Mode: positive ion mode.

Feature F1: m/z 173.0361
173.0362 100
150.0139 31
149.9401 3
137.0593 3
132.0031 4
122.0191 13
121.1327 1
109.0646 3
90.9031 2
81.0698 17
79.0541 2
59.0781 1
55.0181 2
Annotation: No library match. No confident formula. By mass alone: 109.0646 C7H9O+, 81.0698 C6H9+, 79.0541 C6H7+, 55.0181 C3H3O+. Observed at 768 s.

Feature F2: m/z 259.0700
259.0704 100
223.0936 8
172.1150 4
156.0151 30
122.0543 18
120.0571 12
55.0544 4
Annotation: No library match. No confident formula. Neutral losses: HCl to 223.0936. By mass alone: 55.0544 C4H7+. Observed at 771 s.

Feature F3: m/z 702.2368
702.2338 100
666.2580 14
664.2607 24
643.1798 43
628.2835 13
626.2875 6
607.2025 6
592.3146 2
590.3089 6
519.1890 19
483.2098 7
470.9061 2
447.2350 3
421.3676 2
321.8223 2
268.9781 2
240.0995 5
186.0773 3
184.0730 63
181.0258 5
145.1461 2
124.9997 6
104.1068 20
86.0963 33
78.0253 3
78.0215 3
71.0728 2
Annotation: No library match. No confident formula. By mass alone: 104.1068 C5H14NO+, 86.0963 C5H12N+. Commonly read as 104.1068 (choline), though other structures fit. Observed at 782 s.

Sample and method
Source: Homo sapiens
Material: serum
Method: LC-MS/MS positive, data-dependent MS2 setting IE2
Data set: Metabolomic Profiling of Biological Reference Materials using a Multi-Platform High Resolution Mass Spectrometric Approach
Keywords: Metabolomics, Biofluid
Accession: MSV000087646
